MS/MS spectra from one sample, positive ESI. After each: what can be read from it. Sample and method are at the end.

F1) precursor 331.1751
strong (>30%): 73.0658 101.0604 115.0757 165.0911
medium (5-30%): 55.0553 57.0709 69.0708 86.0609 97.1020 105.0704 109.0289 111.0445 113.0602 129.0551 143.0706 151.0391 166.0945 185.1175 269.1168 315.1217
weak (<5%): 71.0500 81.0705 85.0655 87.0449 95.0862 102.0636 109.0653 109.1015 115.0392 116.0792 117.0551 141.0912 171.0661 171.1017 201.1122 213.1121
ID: Tentative composition C16H27O7+. Another ion of the same compound would help confirm this. Eluted at 8.0 min.
Fragment ions: 185.1175 = C10H17O3+ | 171.1017 = C9H15O3+ | 165.0911 = C10H13O2+ | 151.0391 = C8H7O3+ | 129.0551 = C6H9O3+ | 115.0757 = C6H11O2+ | 113.0602 = C6H9O2+ | 111.0445 = C6H7O2+ | 109.0289 = C6H5O2+ | 105.0704 = C8H9+ | 101.0604 = C5H9O2+ | 97.1020 = C7H13+ | 85.0655 = C5H9O+ | 73.0658 = C4H9O+ | 69.0708 = C5H9+ | 57.0709 = C4H9+ | 55.0553 = C4H7+

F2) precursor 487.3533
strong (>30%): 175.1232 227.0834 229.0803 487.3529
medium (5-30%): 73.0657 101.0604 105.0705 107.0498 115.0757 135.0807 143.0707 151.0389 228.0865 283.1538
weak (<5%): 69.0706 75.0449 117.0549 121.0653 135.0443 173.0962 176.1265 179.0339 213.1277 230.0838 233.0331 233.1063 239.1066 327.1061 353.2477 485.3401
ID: Low-mass fragments fit 105.0705 C8H9+, 101.0604 C5H9O2+, 73.0657 C4H9O+. Eluted at 8.0 min.

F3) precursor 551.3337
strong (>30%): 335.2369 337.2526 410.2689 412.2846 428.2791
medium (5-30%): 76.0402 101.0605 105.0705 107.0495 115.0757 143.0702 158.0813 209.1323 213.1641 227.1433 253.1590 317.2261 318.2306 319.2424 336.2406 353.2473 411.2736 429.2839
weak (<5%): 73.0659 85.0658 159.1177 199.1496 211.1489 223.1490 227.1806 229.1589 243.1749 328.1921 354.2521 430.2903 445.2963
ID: Low-mass fragments fit 105.0705 C8H9+, 101.0605 C5H9O2+, 76.0402 C2H6NO2+. Eluted at 8.0 min.

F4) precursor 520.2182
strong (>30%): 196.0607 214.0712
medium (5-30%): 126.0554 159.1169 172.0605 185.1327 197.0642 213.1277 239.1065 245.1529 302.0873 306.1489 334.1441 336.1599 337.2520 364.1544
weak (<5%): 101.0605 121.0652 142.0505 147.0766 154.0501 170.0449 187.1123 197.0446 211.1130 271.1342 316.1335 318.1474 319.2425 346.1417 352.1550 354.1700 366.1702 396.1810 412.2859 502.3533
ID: Likely formula C26H33NO10 ([M+H]+, ion C26H34NO10+). Eluted at 8.0 min.
Fragment ions: 396.1810 = C23H26NO5+ | 336.1599 = C21H22NO3+ | 306.1489 = C20H20NO2+ | 302.0873 = C12H16NO8+ | 271.1342 = C17H19O3+ | 239.1065 = C16H15O2+ | 214.0712 = C9H12NO5+ | 213.1277 = C15H17O+ | 211.1130 = C15H15O+ | 196.0607 = C9H10NO4+ | 187.1123 = C13H15O+ | 185.1327 = C14H17+ | 172.0605 = C7H10NO4+ | 170.0449 = C7H8NO4+ | 159.1169 = C12H15+ | 142.0505 = C6H8NO3+ | 126.0554 = C6H8NO2+ | 101.0605 = C5H9O2+

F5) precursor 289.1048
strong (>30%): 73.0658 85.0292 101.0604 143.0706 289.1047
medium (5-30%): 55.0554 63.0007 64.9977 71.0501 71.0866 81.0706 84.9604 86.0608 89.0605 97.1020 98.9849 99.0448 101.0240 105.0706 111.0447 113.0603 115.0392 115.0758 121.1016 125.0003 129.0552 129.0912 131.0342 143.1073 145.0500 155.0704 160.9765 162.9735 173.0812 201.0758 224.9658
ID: Tentative composition C14H18NaO5+. Eluted at 8.0 min.
Fragment ions: 289.1047 = precursor | 201.0758 = C9H13O5+ loss of C5H5Na | 173.0812 = C8H13O4+ | 155.0704 = C8H11O3+ | 145.0500 = C6H9O4+ | 143.1073 = C8H15O2+ | 131.0342 = C5H7O4+ | 129.0912 = C7H13O2+ | 129.0552 = C6H9O3+ | 121.1016 = C9H13+ | 115.0758 = C6H11O2+ | 115.0392 = C5H7O3+ | 113.0603 = C6H9O2+ | 111.0447 = C6H7O2+ | 105.0706 = C8H9+ | 101.0604 = C5H9O2+ | 101.0240 = C4H5O3+ | 99.0448 = C5H7O2+ | 97.1020 = C7H13+ | 89.0605 = C4H9O2+ | 85.0292 = C4H5O2+ | 81.0706 = C6H9+ | 73.0658 = C4H9O+ | 71.0866 = C5H11+ | 71.0501 = C4H7O+ | 55.0554 = C4H7+

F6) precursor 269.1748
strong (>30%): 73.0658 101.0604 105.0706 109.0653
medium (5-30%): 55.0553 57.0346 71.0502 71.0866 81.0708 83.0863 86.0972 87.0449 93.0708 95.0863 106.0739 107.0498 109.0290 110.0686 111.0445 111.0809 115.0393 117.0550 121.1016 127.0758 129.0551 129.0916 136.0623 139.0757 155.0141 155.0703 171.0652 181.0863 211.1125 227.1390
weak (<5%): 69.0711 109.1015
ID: Likely formula C15H24O4 ([M+H]+, ion C15H25O4+). Eluted at 8.0 min.
Fragment ions: 181.0863 = C10H13O3+ loss of C5H12O | 171.0652 = C8H11O4+ loss of C7H14 | 155.0703 = C8H11O3+ | 139.0757 = C8H11O2+ | 129.0916 = C7H13O2+ | 129.0551 = C6H9O3+ | 127.0758 = C7H11O2+ | 121.1016 = C9H13+ | 117.0550 = C5H9O3+ | 115.0393 = C5H7O3+ | 111.0809 = C7H11O+ | 111.0445 = C6H7O2+ | 109.1015 = C8H13+ | 109.0653 = C7H9O+ | 109.0290 = C6H5O2+ | 107.0498 = C7H7O+ | 105.0706 = C8H9+ | 101.0604 = C5H9O2+ | 95.0863 = C7H11+ | 93.0708 = C7H9+ | 87.0449 = C4H7O2+ | 83.0863 = C6H11+ | 81.0708 = C6H9+ | 73.0658 = C4H9O+ | 71.0866 = C5H11+ | 71.0502 = C4H7O+ | 69.0711 = C5H9+ | 57.0346 = C3H5O+ | 55.0553 = C4H7+

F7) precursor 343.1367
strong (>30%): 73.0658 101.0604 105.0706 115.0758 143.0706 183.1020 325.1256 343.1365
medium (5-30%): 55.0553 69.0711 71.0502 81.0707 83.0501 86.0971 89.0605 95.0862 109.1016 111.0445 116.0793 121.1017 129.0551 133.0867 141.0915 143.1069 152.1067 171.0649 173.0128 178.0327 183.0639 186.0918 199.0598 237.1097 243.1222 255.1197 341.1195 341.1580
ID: Tentative composition C14H24NaO8+. Another ion of the same compound would help confirm this. Eluted at 8.0 min.
Fragment ions: 343.1365 = precursor | 325.1256 = C14H22NaO7+ loss of H2O | 255.1197 = C11H20NaO5+ loss of C3H4O3 | 237.1097 = C11H18NaO4+ | 183.1020 = C10H15O3+ | 183.0639 = C7H12NaO4+ | 171.0649 = C8H11O4+ | 143.1069 = C8H15O2+ | 141.0915 = C8H13O2+ | 133.0867 = C6H13O3+ | 129.0551 = C6H9O3+ | 121.1017 = C9H13+ | 115.0758 = C6H11O2+ | 111.0445 = C6H7O2+ | 109.1016 = C8H13+ | 105.0706 = C8H9+ | 101.0604 = C5H9O2+ | 95.0862 = C7H11+ | 89.0605 = C4H9O2+ | 83.0501 = C5H7O+ | 81.0707 = C6H9+ | 73.0658 = C4H9O+ | 71.0502 = C4H7O+ | 69.0711 = C5H9+ | 55.0553 = C4H7+

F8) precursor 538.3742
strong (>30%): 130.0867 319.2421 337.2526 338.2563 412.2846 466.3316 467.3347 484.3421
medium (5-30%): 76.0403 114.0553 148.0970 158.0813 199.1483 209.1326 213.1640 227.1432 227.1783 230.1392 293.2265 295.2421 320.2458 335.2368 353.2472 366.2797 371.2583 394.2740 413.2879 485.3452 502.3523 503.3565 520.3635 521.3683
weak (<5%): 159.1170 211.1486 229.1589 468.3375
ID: Likely formula C30H51NO7 ([M+H]+, ion C30H52NO7+). Eluted at 8.0 min.
Fragment ions: 520.3635 = C30H50NO6+ loss of H2O | 502.3523 = C30H48NO5+ loss of 2 H2O | 484.3421 = C30H46NO4+ loss of 3 H2O | 466.3316 = C30H44NO3+ loss of H8O4 | 412.2846 = C23H40O6+• | 394.2740 = C23H38O5+• | 295.2421 = C22H31+ | 293.2265 = C22H29+ | 230.1392 = C11H20NO4+ | 229.1589 = C16H21O+ | 227.1432 = C16H19O+ | 213.1640 = C16H21+ | 211.1486 = C16H19+ | 209.1326 = C16H17+ | 199.1483 = C15H19+ | 159.1170 = C12H15+ | 158.0813 = C7H12NO3+ | 148.0970 = C6H14NO3+ | 130.0867 = C6H12NO2+ | 114.0553 = C5H8NO2+ | 76.0403 = C2H6NO2+

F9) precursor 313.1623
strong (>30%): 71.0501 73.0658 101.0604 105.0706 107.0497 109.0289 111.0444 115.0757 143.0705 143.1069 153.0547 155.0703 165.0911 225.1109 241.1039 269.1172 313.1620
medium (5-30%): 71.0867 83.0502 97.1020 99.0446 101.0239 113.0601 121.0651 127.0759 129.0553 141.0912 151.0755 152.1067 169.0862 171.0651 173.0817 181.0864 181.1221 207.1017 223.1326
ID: Tentative composition C14H26NaO6+. This spectrum alone may not be enough to confirm it. Eluted at 8.0 min.
Fragment ions: 313.1620 = precursor | 225.1109 = C10H18NaO4+ loss of C4H8O2 | 207.1017 = C12H15O3+ | 181.1221 = C11H17O2+ | 173.0817 = C8H13O4+ | 171.0651 = C8H11O4+ | 169.0862 = C9H13O3+ | 165.0911 = C10H13O2+ | 155.0703 = C8H11O3+ | 153.0547 = C8H9O3+ | 151.0755 = C9H11O2+ | 143.1069 = C8H15O2+ | 141.0912 = C8H13O2+ | 129.0553 = C6H9O3+ | 127.0759 = C7H11O2+ | 121.0651 = C8H9O+ | 115.0757 = C6H11O2+ | 113.0601 = C6H9O2+ | 111.0444 = C6H7O2+ | 109.0289 = C6H5O2+ | 107.0497 = C7H7O+ | 105.0706 = C8H9+ | 101.0604 = C5H9O2+ | 101.0239 = C4H5O3+ | 99.0446 = C5H7O2+ | 97.1020 = C7H13+ | 83.0502 = C5H7O+ | 73.0658 = C4H9O+ | 71.0867 = C5H11+ | 71.0501 = C4H7O+

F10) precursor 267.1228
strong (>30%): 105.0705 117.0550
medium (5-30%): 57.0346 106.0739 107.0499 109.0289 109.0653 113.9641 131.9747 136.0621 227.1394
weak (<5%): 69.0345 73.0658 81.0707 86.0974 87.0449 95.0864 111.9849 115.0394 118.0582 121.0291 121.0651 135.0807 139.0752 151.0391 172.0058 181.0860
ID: Likely formula C14H18O5 ([M+H]+, ion C14H19O5+). Eluted at 8.0 min.
Fragment ions: 181.0860 = C10H13O3+ loss of C4H6O2 | 117.0550 = C5H9O3+ | 109.0653 = C7H9O+ | 109.0289 = C6H5O2+ | 107.0499 = C7H7O+ | 105.0705 = C8H9+ | 87.0449 = C4H7O2+ | 73.0658 = C4H9O+ | 57.0346 = C3H5O+

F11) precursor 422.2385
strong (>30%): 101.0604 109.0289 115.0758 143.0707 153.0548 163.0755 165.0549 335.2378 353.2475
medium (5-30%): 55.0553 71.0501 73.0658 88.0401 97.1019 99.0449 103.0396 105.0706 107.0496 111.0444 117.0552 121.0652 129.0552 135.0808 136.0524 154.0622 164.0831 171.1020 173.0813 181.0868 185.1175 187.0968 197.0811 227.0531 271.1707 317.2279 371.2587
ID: Low-mass fragments fit 117.0552 C5H9O3+, 105.0706 C8H9+, 103.0396 C4H7O3+, 101.0604 C5H9O2+, 99.0449 C5H7O2+, 97.1019 C7H13+, 88.0401 C3H6NO2+, 73.0658 C4H9O+, 71.0501 C4H7O+, 55.0553 C4H7+. Eluted at 8.1 min.

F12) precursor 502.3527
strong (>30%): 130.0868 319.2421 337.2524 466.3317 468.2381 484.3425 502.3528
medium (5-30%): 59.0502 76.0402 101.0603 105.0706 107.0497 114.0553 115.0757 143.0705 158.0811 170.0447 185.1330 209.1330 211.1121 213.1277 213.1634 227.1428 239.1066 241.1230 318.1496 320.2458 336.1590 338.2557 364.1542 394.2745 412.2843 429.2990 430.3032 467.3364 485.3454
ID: Losses from the precursor: H2O to 484.3425, 2 H2O to 466.3317. Low-mass fragments fit 114.0553 C5H8NO2+, 105.0706 C8H9+, 101.0603 C5H9O2+, 76.0402 C2H6NO2+, 59.0502 C3H7O+. Eluted at 8.1 min.

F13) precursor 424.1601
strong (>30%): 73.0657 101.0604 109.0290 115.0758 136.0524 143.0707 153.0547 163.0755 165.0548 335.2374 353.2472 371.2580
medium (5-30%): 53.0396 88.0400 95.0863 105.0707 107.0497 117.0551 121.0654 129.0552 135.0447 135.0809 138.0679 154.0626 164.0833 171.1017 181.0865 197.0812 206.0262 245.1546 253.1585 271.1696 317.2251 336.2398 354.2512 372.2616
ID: Low-mass fragments fit 117.0551 C5H9O3+, 105.0707 C8H9+, 101.0604 C5H9O2+, 95.0863 C7H11+, 88.0400 C3H6NO2+, 73.0657 C4H9O+, 53.0396 C4H5+. Eluted at 8.1 min.

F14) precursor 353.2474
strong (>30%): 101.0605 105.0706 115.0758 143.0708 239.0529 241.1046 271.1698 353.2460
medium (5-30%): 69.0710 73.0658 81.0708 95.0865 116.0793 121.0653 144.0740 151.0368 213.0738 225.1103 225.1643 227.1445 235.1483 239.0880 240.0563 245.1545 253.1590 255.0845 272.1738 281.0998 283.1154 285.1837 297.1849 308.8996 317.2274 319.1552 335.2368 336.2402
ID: Losses from the precursor: H2O to 335.2368, 2 H2O to 317.2274, C4H8 to 297.1849. Low-mass fragments fit 105.0706 C8H9+, 101.0605 C5H9O2+, 95.0865 C7H11+, 81.0708 C6H9+, 73.0658 C4H9O+, 69.0710 C5H9+. Eluted at 8.1 min.

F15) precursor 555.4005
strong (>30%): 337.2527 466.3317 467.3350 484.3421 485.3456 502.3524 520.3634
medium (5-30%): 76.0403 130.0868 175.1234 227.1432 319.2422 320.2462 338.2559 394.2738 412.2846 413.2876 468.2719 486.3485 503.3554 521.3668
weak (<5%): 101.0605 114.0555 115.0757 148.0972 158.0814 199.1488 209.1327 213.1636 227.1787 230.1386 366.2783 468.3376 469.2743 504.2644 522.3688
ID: Likely formula C30H51NO7 ([M+NH4]+, ion C30H55N2O7+). Eluted at 8.1 min.
Fragment ions: 520.3634 = C30H50NO6+ loss of H2O + NH3 | 502.3524 = C30H48NO5+ loss of 2 H2O + NH3 | 484.3421 = C30H46NO4+ loss of H9NO3 | 466.3317 = C30H44NO3+ loss of H11NO4 | 412.2846 = C23H40O6+• | 227.1432 = C16H19O+ | 213.1636 = C16H21+ | 209.1327 = C16H17+ | 175.1234 = C11H15N2+ | 158.0814 = C7H12NO3+ | 130.0868 = C6H12NO2+ | 76.0403 = C2H6NO2+

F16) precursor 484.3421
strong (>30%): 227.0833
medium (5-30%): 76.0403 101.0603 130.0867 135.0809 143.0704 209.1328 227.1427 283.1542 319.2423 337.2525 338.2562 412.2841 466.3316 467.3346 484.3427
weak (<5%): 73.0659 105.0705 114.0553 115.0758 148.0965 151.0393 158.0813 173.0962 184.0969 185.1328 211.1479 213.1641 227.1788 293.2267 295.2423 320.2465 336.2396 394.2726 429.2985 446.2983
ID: Losses from the precursor: H2O to 466.3316. Low-mass fragments fit 101.0603 C5H9O2+, 76.0403 C2H6NO2+. Ranked ion formulas (unconfirmed): C23H51NO7P+ (96% of fragment height). Eluted at 8.1 min.

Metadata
Organism or sample type: Fusarium fujikuroi
Mass spectrometer: Q Exactive
This injection: material: culture extract; medium: high-nitrogen ICI medium (60 mM NH4NO3); treatment: conditioned medium of R. solanacearum ΔrmyA mutant (no ralsolamycin)
Data set: Fusarium
Tags: Co-Culture 10% ICI 100% ICI
MassIVE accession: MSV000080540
